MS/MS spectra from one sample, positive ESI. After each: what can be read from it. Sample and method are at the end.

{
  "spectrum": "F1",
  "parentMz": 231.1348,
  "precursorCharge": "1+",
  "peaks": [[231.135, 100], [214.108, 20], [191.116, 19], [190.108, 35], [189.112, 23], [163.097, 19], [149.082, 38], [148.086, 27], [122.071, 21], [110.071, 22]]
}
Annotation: Precursor loses NH3 to 214.108. No formula scored well. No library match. Elutes at 474 s.

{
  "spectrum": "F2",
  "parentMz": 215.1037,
  "peaks": [[215.103, 100, "C10H11N6+ (precursor)"], [188.092, 38, "C9H10N5+ (HCN lost)"], [175.085, 16], [174.077, 56, "C8H8N5+ (C2H3N lost)"], [173.082, 43, "C9H9N4+ (CH2N2 lost)"], [147.066, 31, "C7H7N4+ (C3H4N2 lost)"], [136.074, 17], [132.055, 14, "C7H6N3+ (C3H5N3 lost)"], [120.055, 16, "C6H6N3+ (C4H5N3 lost)"], [110.071, 16, "C5H8N3+"]]
}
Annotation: Composition C10H11N6+; not identified further. This scan alone may not settle the call. Elutes at 474 s.

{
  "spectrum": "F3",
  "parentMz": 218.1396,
  "peaks": [[218.140, 100, "C11H16N5+ (precursor)"], [201.113, 20, "C11H13N4+ (NH3 lost)"], [177.113, 37], [175.097, 14, "C9H11N4+ (C2H5N lost)"], [150.102, 14, "C8H12N3+ (C3H4N2 lost)"], [136.086, 25, "C7H10N3+ (C4H6N2 lost)"], [111.092, 13, "C6H11N2+"], [109.076, 23, "C6H9N2+"], [97.076, 14, "C5H9N2+"], [95.061, 16, "C5H7N2+"]]
}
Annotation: Best ion formula, uncertain: C11H16N5+. This scan alone may not settle the call. Elutes at 475 s.

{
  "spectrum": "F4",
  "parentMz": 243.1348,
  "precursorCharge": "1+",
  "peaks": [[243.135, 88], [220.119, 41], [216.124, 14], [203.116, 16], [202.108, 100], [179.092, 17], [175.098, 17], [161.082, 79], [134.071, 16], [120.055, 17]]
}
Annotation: Precursor loses HCN to 216.124. No formula scored well. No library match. Elutes at 475 s.

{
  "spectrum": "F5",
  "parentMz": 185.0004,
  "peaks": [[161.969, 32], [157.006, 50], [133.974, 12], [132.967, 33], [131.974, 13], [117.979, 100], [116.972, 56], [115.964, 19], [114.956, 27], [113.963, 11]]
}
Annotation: Reads as inorganic or metal-containing ion. Elutes at 475 s.

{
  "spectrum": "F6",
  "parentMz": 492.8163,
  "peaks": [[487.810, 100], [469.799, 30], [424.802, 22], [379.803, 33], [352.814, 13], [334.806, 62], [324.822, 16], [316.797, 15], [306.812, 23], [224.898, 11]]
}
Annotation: Reads as inorganic or metal-containing ion. Elutes at 475 s.

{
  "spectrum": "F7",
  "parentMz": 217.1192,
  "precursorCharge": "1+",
  "peaks": [[217.119, 100, "C10H13N6+ (precursor)"], [200.093, 16, "C10H10N5+ (NH3 lost)"], [177.100, 32], [176.092, 37, "C8H10N5+ (C2H3N lost)"], [175.097, 57, "C9H11N4+ (CH2N2 lost)"], [149.082, 25, "C7H9N4+ (C3H4N2 lost)"], [137.081, 14, "C6H9N4+ (C4H4N2 lost)"], [135.066, 27, "C6H7N4+ (C4H6N2 lost)"], [134.071, 31, "C7H8N3+ (C3H5N3 lost)"], [110.071, 24, "C5H8N3+"]]
}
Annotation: Best ion formula, uncertain: C10H13N6+. Elutes at 476 s.

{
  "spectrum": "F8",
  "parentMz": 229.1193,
  "peaks": [[229.119, 100, "C11H13N6+ (precursor)"], [202.108, 27, "C10H12N5+ (HCN lost)"], [189.100, 28], [188.092, 59, "C9H10N5+ (C2H3N lost)"], [187.097, 28, "C10H11N4+ (CH2N2 lost)"], [161.081, 28, "C8H9N4+ (C3H4N2 lost)"], [149.081, 22, "C7H9N4+ (C4H4N2 lost)"], [147.066, 59, "C7H7N4+ (C4H6N2 lost)"], [146.071, 20, "C8H8N3+ (C3H5N3 lost)"], [120.055, 19, "C6H6N3+"]]
}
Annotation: Best ion formula, uncertain: C11H13N6+. Elutes at 476 s.

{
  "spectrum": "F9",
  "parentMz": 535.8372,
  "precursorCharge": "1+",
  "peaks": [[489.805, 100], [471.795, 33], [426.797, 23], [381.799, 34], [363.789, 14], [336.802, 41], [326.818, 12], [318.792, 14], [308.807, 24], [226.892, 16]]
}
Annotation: Reads as inorganic or metal-containing ion. Elutes at 476 s.

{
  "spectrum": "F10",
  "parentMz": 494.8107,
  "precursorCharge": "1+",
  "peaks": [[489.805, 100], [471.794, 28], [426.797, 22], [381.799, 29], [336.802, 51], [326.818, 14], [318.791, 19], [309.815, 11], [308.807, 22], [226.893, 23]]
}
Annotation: Reads as inorganic or metal-containing ion. Elutes at 476 s.

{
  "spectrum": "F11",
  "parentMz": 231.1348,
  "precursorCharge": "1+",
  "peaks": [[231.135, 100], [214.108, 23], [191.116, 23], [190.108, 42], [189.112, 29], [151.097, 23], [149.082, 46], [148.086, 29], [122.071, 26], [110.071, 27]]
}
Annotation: Precursor loses NH3 to 214.108. Formula candidates: C10H19N2O4+ (65% of fragment height). The first would be C10H18N2O4 as [M+H]+. If C10H19N2O4+: assigned ions: 214.108 C10H16NO4+, 190.108 C8H16NO4+, 189.112 C9H17O4+, 151.097 C6H15O4+, 149.082 C6H13O4+. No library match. Elutes at 477 s.

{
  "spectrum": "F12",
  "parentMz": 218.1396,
  "peaks": [[218.140, 100, "C11H16N5+ (precursor)"], [201.113, 26, "C11H13N4+ (NH3 lost)"], [177.113, 36], [175.097, 18, "C9H11N4+ (C2H5N lost)"], [150.102, 20, "C8H12N3+ (C3H4N2 lost)"], [136.087, 29, "C7H10N3+ (C4H6N2 lost)"], [110.071, 21, "C5H8N3+"], [109.076, 19, "C6H9N2+"], [97.076, 19, "C5H9N2+"], [95.060, 19, "C5H7N2+"]]
}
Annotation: Best ion formula, uncertain: C11H16N5+. This scan alone may not settle the call. Elutes at 477 s.

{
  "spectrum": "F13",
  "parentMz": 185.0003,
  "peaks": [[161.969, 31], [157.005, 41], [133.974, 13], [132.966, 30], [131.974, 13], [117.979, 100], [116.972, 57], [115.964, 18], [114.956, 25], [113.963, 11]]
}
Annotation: Reads as inorganic or metal-containing ion. Elutes at 477 s.

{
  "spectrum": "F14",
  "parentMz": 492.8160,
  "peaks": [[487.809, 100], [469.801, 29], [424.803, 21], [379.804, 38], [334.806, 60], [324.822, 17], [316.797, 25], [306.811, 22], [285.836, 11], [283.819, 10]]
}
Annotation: Reads as inorganic or metal-containing ion. Elutes at 478 s.

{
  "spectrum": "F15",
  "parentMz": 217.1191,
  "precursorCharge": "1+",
  "peaks": [[217.119, 100, "C10H13N6+ (precursor)"], [200.092, 16, "C10H10N5+ (NH3 lost)"], [177.100, 29], [176.092, 45, "C8H10N5+ (C2H3N lost)"], [175.097, 46, "C9H11N4+ (CH2N2 lost)"], [149.082, 24, "C7H9N4+ (C3H4N2 lost)"], [135.066, 26, "C6H7N4+ (C4H6N2 lost)"], [134.071, 29, "C7H8N3+ (C3H5N3 lost)"], [111.079, 15], [110.071, 20, "C5H8N3+"]]
}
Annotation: Best ion formula, uncertain: C10H13N6+. Elutes at 478 s.

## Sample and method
Instrument: LTQ Orbitrap
Preparation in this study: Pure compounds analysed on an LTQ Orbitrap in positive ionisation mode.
Run details: run type: standard; material: pure plant-derived natural compound; method: LTQ Orbitrap, positive mode
Data set: MSMS-Chooser-[PF021361-STds]
Keywords: Natural Products, Plant isolated compounds, Pure compounds
